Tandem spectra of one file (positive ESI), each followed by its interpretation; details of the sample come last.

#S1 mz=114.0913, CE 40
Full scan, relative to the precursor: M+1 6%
Mz:70.0652, I:100, assignment:C4H8N+
ID: Likely formula C6H11NO ([M+H]+, ion C6H12NO+). Retention 271 s.
Chance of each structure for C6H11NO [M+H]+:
- 2,4,5-trimethyl-2,5-dihydro-1,3-oxazole, CC1=NC(C)OC1C (0.34)
- not listed (0.66)

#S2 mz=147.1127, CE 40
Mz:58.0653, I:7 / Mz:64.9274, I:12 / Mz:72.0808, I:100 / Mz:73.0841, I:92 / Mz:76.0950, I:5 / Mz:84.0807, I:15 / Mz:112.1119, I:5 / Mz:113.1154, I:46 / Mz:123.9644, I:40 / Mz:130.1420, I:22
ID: Composition C6H15N2O2+; not identified further. Much of the strong signal is not assigned to this ion. The spectrum may be mixed. Retention 394 s.

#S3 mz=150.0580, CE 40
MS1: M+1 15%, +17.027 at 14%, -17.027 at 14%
Mz:56.0498, I:69, assignment:C3H6N+ / Mz:59.9599, I:11 / Mz:61.0109, I:17, assignment:C2H5S+ / Mz:70.0650, I:14, assignment:C4H8N+ / Mz:71.0360, I:12 / Mz:88.0756, I:12, assignment:C4H10NO+ / Mz:104.0529, I:100, assignment:C4H10NS+ / Mz:112.8708, I:14 / Mz:132.1020, I:37 / Mz:133.0316, I:44, assignment:C5H9O2S+
ID: Likely Methionine, CSCCC(N)C(=O)O (C5H11NO2S, [M+H]+). Class: Carboxylic acids and derivatives. Retention 631 s.
Chance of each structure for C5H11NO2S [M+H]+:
- Methionine, CSCCC(N)C(=O)O (0.73)
- not listed (0.27)

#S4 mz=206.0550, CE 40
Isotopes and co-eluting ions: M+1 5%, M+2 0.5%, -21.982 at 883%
Mz:86.0964, I:56, assignment:C5H12N+ / Mz:95.0795, I:5 / Mz:101.0082, I:7 / Mz:119.0188, I:19 / Mz:124.0244, I:7 / Mz:137.0296, I:5 / Mz:142.0349, I:56 / Mz:146.9817, I:100, assignment:C2H5NaO4P+ / Mz:160.0442, I:9 / Mz:206.0558, I:4, assignment:C5H14NNaO4P+ precursor
ID: [M+Na]+ of C5H14NO4P; best candidate, uncertain: Phosphocholine, C[N+](C)(C)CCOP(=O)([O-])O. Retention 682 s.
Chance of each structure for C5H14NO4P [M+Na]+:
- Phosphocholine, C[N+](C)(C)CCOP(=O)([O-])O (0.65)
- not listed (0.35)

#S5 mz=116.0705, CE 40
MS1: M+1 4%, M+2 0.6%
Mz:58.0654, I:6, assignment:C3H8N+ / Mz:70.0652, I:100, assignment:C4H8N+ / Mz:116.0706, I:30, assignment:C5H10NO2+ precursor
ID: Likely formula C5H9NO2 ([M+H]+, ion C5H10NO2+). Class: Carboxylic acids and derivatives. Retention 900 s.
Chance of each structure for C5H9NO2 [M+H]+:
- Proline, O=C(O)C1CCCN1 (0.36)
- not listed (0.64)

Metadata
Source: Mus musculus
Instrument: Thermo Q Exactive Orbitrap
Time: 2 hours after treatment
Material: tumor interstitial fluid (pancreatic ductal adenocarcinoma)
Treatment: arginase inhibitor CB-1158
Dose: 100 mg/kg
Run details: chromatography: HILIC; XBridge Amide (100 x 4.6mm,3.5um)
Title: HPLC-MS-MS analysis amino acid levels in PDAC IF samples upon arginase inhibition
